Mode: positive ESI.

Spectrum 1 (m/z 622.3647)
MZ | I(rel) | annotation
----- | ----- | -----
415.2534 | 15 | C18H39O10+
371.2271 | 4 | 
327.2015 | 4 | 
283.1742 | 4 | 
239.1488 | 3 | 
221.1386 | 5 | C10H21O5+
177.1119 | 31 | C8H17O4+
175.0961 | 2 | 
134.0888 | 3 | 
133.0857 | 100 | C6H13O3+
131.0699 | 4 | 
107.0700 | 4 | C4H11O3+
89.0594 | 67 | C4H9O2+
87.0437 | 4 | 
Annotation: Likely formula C26H52O15 ([M+NH4]+, ion C26H56NO15+). Confidence 0.73. RT = 3.2 min.
Structure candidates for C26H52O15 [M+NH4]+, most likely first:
- CC1OC(OCCOCCOCCOCCOCCOCCOCCOCCOCCOCCO)C(O)C(O)C1O (in silico), p=0.10
- OCCOCCOCCOCCOCCOCCOCCOCCOCCOCCOC1CC(O)C(O)C(CO)O1 (in silico), p=0.03
- something else, p=0.87

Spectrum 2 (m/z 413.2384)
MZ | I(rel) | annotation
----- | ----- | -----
395.1537 | 9 | 
385.1734 | 7 | 
367.1568 | 9 | 
362.1821 | 3 | 
349.1430 | 4 | 
325.1418 | 5 | 
323.6729 | 4 | 
320.1645 | 4 | 
241.2591 | 3 | 
193.0865 | 3 | 
133.0851 | 11 | C6H13O3+
98.0473 | 4 | 
89.0592 | 15 | C4H9O2+
87.0437 | 100 | C4H7O2+
Annotation: Tentative composition C18H37O10+. This ion alone may not settle the call. Confidence 0.73. RT = 4.1 min

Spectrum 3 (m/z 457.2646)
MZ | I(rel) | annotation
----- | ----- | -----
448.4131 | 10 | 
439.1817 | 24 | 
421.3233 | 13 | 
411.8170 | 11 | 
395.1533 | 10 | 
383.1507 | 10 | 
339.0791 | 9 | 
253.7877 | 10 | 
202.9185 | 13 | 
170.8473 | 9 | 
158.0105 | 8 | 
96.9955 | 11 | 
89.0591 | 11 | C4H9O2+
87.0436 | 100 | C4H7O2+
Annotation: Likely formula C20H40O11 ([M+H]+, ion C20H41O11+). This scan alone may not settle the call. Confidence 0.81. RT = 4.3 min.
Structure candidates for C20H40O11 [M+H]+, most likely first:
- CC(=O)OCCOCCOCCOCCOCCOCCOCCOCCOCCO (in silico), p=0.16
- something else, p=0.84

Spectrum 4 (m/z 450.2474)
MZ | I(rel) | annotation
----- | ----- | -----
450.2471 | 97 | precursor
432.2030 | 11 | 
432.1570 | 30 | 
414.1519 | 12 | 
404.1688 | 13 | 
386.1598 | 12 | 
279.1323 | 8 | 
195.0777 | 40 | C8H16ClO3+
177.1123 | 16 | C8H17O4+
151.0517 | 87 | C6H12ClO2+
133.0856 | 80 | C6H13O3+
107.0255 | 100 | C4H8ClO+
89.0593 | 67 | C4H9O2+
62.9993 | 21 | C2H4Cl+
Annotation: Tentatively OCCOCCOCCOCCOCCOCCOCCOCCOCCCl (C18H37ClO9, [M+NH4]+). Confidence 0.62. RT = 4.8 min.
Structure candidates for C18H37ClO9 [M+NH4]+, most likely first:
- OCCOCCOCCOCCOCCOCCOCCOCCOCCCl, p=0.62
- something else, p=0.38

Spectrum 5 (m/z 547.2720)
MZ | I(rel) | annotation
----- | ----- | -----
547.2735 | 100 | precursor
529.2560 | 4 | 
349.1818 | 3 | C14H30NaO8+ loss of C10H14O4
247.0953 | 2 | 
187.1105 | 2 | 
177.1120 | 6 | C8H17O4+
135.0799 | 2 | 
133.0856 | 42 | C6H13O3+
131.0701 | 2 | C6H11O3+
109.0643 | 2 | 
107.0699 | 3 | C4H11O3+
101.0589 | 2 | 
89.0593 | 54 | C4H9O2+
87.0436 | 7 | C4H7O2+
Annotation: Tentative composition C24H44NaO12+. This ion alone may not settle the call. Confidence 0.73. RT = 5.1 min

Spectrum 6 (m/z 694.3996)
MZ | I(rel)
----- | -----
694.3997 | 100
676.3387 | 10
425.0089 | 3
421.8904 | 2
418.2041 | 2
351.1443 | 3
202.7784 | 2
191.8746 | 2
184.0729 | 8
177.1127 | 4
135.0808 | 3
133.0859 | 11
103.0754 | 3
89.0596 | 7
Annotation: Low-mass fragments fit 133.0859 C6H13O3+, 103.0754 C5H11O2+, 89.0596 C4H9O2+. Often a marker: 133.0859 (polyethylene glycol unit), 89.0596 (polyethylene glycol unit); isomers are possible. No formula scored well. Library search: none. RT = 5.5 min

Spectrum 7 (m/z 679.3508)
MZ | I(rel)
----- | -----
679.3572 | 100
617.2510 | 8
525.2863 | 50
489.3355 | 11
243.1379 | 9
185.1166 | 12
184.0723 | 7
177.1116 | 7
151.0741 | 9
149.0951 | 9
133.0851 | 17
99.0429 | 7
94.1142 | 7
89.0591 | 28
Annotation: Low-mass fragments fit 133.0851 C6H13O3+, 89.0591 C4H9O2+. Often a marker: 133.0851 (polyethylene glycol unit), 89.0591 (polyethylene glycol unit); isomers are possible. No formula scored well. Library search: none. RT = 6.1 min

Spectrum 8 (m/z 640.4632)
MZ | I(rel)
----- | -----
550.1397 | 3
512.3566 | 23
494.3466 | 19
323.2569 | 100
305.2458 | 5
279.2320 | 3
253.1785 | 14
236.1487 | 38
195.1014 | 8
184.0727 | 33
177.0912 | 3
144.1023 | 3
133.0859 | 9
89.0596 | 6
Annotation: Low-mass fragments fit 133.0859 C6H13O3+, 89.0596 C4H9O2+. No formula scored well. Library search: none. RT = 8.3 min

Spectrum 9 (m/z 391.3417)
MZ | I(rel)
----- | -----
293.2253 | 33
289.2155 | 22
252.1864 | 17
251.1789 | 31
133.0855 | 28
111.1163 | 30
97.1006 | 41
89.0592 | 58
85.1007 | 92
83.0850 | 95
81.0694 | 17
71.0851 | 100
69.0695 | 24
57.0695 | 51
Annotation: Formula candidates: C22H47O5+ (score 0.74, explains 75%). If right, neutral C22H46O5, [M+H]+. Under C22H47O5+: main product ions: 111.1163 C8H15+, 97.1006 C7H13+, 85.1007 C6H13+, 83.0850 C6H11+, 81.0694 C6H9+, 71.0851 C5H11+, 69.0695 C5H9+, 57.0695 C4H9+. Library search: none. RT = 10.4 min

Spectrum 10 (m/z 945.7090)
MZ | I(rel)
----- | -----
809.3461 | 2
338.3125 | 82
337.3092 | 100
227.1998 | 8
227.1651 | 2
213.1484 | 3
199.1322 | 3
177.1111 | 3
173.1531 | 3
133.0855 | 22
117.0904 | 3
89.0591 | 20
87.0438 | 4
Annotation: Low-mass fragments fit 133.0855 C6H13O3+, 89.0591 C4H9O2+. Often a marker: 133.0855 (polyethylene glycol unit), 89.0591 (polyethylene glycol unit); isomers are possible. No formula scored well. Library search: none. RT = 11.2 min

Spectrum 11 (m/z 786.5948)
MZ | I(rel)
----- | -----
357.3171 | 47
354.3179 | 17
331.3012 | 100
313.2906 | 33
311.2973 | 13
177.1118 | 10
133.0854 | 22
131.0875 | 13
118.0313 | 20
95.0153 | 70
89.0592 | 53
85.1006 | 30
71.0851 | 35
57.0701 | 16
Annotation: Tentative composition C40H84NO13+. This scan alone may not settle the call. RT = 11.3 min

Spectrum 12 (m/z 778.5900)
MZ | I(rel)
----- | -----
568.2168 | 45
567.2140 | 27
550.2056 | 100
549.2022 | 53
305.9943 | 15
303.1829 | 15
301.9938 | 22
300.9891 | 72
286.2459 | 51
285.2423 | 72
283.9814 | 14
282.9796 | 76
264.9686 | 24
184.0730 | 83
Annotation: No formula scored well. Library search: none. RT = 13.9 min

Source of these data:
Source given for the study: environmental samples
MS platform: LTQ Orbitrap Elite
Material: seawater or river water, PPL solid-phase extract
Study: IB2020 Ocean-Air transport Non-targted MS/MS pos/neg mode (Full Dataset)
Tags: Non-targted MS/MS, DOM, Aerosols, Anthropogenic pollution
